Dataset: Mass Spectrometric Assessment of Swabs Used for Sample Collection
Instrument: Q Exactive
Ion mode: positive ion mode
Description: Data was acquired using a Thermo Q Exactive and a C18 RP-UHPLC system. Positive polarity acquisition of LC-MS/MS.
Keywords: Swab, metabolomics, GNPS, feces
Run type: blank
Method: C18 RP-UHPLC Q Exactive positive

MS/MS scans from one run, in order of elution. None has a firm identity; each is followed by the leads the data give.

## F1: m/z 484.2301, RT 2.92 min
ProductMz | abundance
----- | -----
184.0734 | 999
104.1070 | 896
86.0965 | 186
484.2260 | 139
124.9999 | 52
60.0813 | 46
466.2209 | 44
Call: Likely formula C20H38NO10P ([M+H]+, ion C20H39NO10P+).
Assigned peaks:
484.2260 = C20H39NO10P+ precursor
466.2209 = C20H37NO9P+ (H2O lost)
184.0734 = C5H15NO4P+
124.9999 = C2H6O4P+
104.1070 = C5H14NO+
86.0965 = C5H12N+
60.0813 = C3H10N+
Candidates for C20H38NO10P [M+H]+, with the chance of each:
CCCCCC(=O)OCC(COP(=O)([O-])OCC[N+](C)(C)C)OC(=O)CCCCC(=O)O (in silico): 0.04
CCCCCCC(=O)OCC(COP(=O)([O-])OCC[N+](C)(C)C)OC(=O)CCCC(=O)O (in silico): 0.04
CCCCCC(=O)OC(COC(=O)CCCCC(=O)O)COP(=O)([O-])OCC[N+](C)(C)C (in silico): 0.03
something else: 0.89

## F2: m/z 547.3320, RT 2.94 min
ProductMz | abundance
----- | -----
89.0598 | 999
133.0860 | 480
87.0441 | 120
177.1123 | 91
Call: Likely dodecaethylene glycol, OCCOCCOCCOCCOCCOCCOCCOCCOCCOCCOCCOCCO or a close isomer (C24H50O13, [M+H]+).
Assigned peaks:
177.1123 = C8H17O4+
133.0860 = C6H13O3+
89.0598 = C4H9O2+
87.0441 = C4H7O2+
Candidates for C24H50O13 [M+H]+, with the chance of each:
dodecaethylene glycol, OCCOCCOCCOCCOCCOCCOCCOCCOCCOCCOCCOCCO: 0.42
something else: 0.58

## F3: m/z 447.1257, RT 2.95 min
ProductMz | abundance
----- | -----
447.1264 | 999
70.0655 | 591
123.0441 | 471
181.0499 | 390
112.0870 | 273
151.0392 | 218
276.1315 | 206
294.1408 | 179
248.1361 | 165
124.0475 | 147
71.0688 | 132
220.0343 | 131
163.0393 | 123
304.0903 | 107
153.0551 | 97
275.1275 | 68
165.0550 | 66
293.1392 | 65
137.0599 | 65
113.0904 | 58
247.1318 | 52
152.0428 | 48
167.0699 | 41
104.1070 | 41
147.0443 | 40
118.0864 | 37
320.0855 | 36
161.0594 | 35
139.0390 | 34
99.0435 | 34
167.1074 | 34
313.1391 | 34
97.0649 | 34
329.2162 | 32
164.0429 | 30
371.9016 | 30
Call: Low-mass fragments fit 153.0551 C8H9O3+, 139.0390 C7H7O3+, 137.0599 C8H9O2+, 123.0441 C7H7O2+, 118.0864 C5H12NO2+, 112.0870 C5H10N3+, 104.1070 C5H14NO+, 97.0649 C6H9O+, 70.0655 C4H8N+. No formula scored well. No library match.

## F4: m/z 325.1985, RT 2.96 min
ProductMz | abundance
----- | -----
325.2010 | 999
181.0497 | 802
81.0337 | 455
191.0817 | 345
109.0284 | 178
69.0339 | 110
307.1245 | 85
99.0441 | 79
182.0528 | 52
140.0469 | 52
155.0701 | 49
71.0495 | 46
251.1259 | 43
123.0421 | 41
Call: Low-mass fragments fit 109.0284 C6H5O2+, 99.0441 C5H7O2+, 81.0337 C5H5O+, 71.0495 C4H7O+, 69.0339 C4H5O+. No formula scored well. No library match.

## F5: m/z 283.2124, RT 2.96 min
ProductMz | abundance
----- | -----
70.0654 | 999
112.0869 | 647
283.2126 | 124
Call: Formula candidates: C14H27N4O2+ 0.56. Top candidate: [M+H]+ of C14H26N4O2. Assuming C14H27N4O2+: fragments: 112.0869 C5H10N3+, 70.0654 C4H8N+. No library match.

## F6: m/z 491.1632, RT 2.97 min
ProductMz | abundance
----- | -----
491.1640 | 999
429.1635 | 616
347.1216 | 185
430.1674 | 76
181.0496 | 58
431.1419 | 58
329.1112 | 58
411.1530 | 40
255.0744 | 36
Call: Formula candidates: C16H32N2O13P+ 0.09. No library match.

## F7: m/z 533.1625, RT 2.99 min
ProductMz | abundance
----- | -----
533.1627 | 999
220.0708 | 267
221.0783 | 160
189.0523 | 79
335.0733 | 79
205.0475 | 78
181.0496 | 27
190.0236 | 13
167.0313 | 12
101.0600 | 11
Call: Likely formula C24H30O12 ([M+Na]+, ion C24H30NaO12+).
Assigned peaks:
533.1627 = C24H30NaO12+ precursor
335.0733 = C14H16NaO8+
221.0783 = C10H14NaO4+
220.0708 = C10H13NaO4+•
205.0475 = C9H10NaO4+
189.0523 = C9H10NaO3+
181.0496 = C9H9O4+
167.0313 = C6H8NaO4+
101.0600 = C5H9O2+

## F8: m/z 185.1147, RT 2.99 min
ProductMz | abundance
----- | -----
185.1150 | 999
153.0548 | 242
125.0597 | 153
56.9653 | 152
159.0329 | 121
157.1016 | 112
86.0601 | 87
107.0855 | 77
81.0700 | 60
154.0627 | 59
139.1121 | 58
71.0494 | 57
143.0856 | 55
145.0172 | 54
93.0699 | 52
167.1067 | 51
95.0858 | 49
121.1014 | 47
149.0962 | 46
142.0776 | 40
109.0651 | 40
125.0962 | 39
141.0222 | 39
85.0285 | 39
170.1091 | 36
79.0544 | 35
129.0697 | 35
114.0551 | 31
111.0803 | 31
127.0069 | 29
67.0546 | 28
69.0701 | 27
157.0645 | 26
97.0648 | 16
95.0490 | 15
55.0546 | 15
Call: Reads as inorganic or metal-containing ion. A better scan would help confirm this.

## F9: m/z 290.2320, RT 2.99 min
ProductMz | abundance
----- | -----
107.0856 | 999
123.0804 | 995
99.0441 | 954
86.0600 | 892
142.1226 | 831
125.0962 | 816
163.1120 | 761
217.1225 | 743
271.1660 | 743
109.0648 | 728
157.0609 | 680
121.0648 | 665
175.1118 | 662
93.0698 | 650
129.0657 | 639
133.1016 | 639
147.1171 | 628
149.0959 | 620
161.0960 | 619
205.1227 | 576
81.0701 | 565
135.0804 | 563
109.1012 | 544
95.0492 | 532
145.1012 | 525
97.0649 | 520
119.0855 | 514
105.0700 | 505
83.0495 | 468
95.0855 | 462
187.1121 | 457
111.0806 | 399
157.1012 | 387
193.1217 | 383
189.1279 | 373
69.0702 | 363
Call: Tentative composition C15H32NO4+. A better scan would help confirm this.
Assigned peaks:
157.1012 = C12H13+
149.0959 = C10H13O+
147.1171 = C11H15+
145.1012 = C11H13+
142.1226 = C8H16NO+
135.0804 = C9H11O+
133.1016 = C10H13+
125.0962 = C8H13O+
123.0804 = C8H11O+
121.0648 = C8H9O+
119.0855 = C9H11+
111.0806 = C7H11O+
109.1012 = C8H13+
109.0648 = C7H9O+
107.0856 = C8H11+
105.0700 = C8H9+
99.0441 = C5H7O2+
97.0649 = C6H9O+
95.0855 = C7H11+
95.0492 = C6H7O+
93.0698 = C7H9+
86.0600 = C4H8NO+
83.0495 = C5H7O+
81.0701 = C6H9+
69.0702 = C5H9+

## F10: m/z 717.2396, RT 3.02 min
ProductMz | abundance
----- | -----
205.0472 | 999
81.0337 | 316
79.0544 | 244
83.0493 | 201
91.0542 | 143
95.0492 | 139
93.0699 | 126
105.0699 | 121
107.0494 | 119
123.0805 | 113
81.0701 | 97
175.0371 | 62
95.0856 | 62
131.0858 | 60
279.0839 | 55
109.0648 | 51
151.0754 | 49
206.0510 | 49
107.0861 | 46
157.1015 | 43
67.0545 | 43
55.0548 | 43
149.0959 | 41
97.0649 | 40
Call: Low-mass fragments fit 131.0858 C10H11+, 123.0805 C8H11O+, 109.0648 C7H9O+, 107.0494 C7H7O+, 105.0699 C8H9+, 95.0856 C7H11+, 95.0492 C6H7O+, 93.0699 C7H9+, 91.0542 C7H7+, 83.0493 C5H7O+, 81.0701 C6H9+, 81.0337 C5H5O+, 79.0544 C6H7+. No formula scored well. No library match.

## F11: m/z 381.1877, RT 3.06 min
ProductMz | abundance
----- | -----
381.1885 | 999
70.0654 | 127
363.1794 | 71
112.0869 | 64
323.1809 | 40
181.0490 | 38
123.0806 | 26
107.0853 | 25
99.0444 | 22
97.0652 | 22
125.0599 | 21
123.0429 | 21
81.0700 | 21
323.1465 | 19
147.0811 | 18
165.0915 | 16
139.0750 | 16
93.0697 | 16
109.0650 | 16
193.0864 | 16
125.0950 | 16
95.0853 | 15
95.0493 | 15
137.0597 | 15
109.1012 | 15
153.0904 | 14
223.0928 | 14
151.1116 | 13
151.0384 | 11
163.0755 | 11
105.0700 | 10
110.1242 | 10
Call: Low-mass fragments fit 165.0915 C10H13O2+, 151.1116 C10H15O+, 125.0599 C7H9O2+, 123.0806 C8H11O+, 112.0869 C5H10N3+, 109.1012 C8H13+, 109.0650 C7H9O+, 107.0853 C8H11+, 105.0700 C8H9+, 99.0444 C5H7O2+, 97.0652 C6H9O+, 95.0853 C7H11+, 95.0493 C6H7O+, 93.0697 C7H9+, 81.0700 C6H9+, 70.0654 C4H8N+. No formula scored well. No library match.

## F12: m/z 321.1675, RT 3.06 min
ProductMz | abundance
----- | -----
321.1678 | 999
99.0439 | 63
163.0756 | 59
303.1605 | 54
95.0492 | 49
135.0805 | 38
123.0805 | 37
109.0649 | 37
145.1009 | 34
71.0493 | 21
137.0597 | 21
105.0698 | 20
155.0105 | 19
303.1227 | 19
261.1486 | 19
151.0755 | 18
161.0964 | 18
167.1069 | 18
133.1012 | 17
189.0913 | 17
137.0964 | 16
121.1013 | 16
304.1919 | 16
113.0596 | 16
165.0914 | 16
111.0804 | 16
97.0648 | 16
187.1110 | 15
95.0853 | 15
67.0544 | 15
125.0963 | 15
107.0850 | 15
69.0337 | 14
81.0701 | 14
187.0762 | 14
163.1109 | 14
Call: Low-mass fragments fit 167.1069 C10H15O2+, 165.0914 C10H13O2+, 151.0755 C9H11O2+, 145.1009 C11H13+, 137.0964 C9H13O+, 135.0805 C9H11O+, 133.1012 C10H13+, 125.0963 C8H13O+, 123.0805 C8H11O+, 121.1013 C9H13+, 113.0596 C6H9O2+, 111.0804 C7H11O+, 109.0649 C7H9O+, 105.0698 C8H9+, 99.0439 C5H7O2+, 97.0648 C6H9O+, 95.0853 C7H11+, 95.0492 C6H7O+, 81.0701 C6H9+, 71.0493 C4H7O+, 69.0337 C4H5O+, 67.0544 C5H7+. No formula scored well. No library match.

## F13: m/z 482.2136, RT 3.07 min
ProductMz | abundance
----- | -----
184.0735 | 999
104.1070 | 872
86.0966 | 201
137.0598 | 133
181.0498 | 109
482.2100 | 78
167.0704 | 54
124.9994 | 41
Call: Tentative composition C20H37NO10P+.
Assigned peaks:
482.2100 = C20H37NO10P+ precursor
184.0735 = C5H15NO4P+
181.0498 = C9H9O4+
167.0704 = C9H11O3+
137.0598 = C8H9O2+
124.9994 = C2H6O4P+
104.1070 = C5H14NO+
86.0966 = C5H12N+

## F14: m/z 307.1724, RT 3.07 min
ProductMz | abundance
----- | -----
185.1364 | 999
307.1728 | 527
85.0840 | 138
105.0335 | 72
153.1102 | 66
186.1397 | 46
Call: Formula candidates: C18H27O2S+ 0.68. Assuming C18H27O2S+: fragment formulas: 185.1364 C11H21S+, 105.0335 C7H5O+. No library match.

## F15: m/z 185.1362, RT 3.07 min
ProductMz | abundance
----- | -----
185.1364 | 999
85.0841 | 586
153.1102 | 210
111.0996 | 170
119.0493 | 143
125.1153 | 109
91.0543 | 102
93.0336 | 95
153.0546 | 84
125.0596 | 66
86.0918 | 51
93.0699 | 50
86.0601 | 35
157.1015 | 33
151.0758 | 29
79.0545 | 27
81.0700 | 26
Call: Mass differences fit CH4O to 153.1102, C2H4O2 to 125.1153. No formula scored well. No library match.

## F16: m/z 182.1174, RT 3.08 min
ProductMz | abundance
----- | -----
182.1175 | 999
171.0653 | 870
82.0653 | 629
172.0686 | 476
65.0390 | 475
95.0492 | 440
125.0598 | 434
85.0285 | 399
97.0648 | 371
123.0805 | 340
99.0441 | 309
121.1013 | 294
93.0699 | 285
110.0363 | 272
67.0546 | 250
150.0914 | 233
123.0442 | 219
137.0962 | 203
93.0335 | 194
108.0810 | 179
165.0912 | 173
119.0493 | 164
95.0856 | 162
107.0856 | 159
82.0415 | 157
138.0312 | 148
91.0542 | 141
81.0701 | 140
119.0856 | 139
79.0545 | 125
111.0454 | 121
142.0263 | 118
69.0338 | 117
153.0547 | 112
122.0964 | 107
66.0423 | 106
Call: The ion is C10H16NO2+.
Assigned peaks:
182.1175 = C10H16NO2+ precursor
165.0912 = C10H13O2+ (NH3 lost)
150.0914 = C9H12NO+ (CH4O lost)
137.0962 = C9H13O+ (CH3NO lost)
125.0598 = C7H9O2+ (C3H7N lost)
123.0805 = C8H11O+ (C2H5NO lost)
123.0442 = C7H7O2+ (C3H9N lost)
122.0964 = C8H12N+ (C2H4O2 lost)
121.1013 = C9H13+ (CH3NO2 lost)
119.0856 = C9H11+ (CH5NO2 lost)
119.0493 = C8H7O+ (C2H9NO lost)
110.0363 = C6H6O2+•
108.0810 = C7H10N+ (C3H6O2 lost)
107.0856 = C8H11+ (C2H5NO2 lost)
99.0441 = C5H7O2+ (C5H9N lost)
97.0648 = C6H9O+ (C4H7NO lost)
95.0856 = C7H11+ (C3H5NO2 lost)
95.0492 = C6H7O+ (C4H9NO lost)
93.0699 = C7H9+ (C3H7NO2 lost)
93.0335 = C6H5O+ (C4H11NO lost)
91.0542 = C7H7+ (C3H9NO2 lost)
85.0285 = C4H5O2+ (C6H11N lost)
82.0653 = C5H8N+
81.0701 = C6H9+
79.0545 = C6H7+
69.0338 = C4H5O+
67.0546 = C5H7+
65.0390 = C5H5+
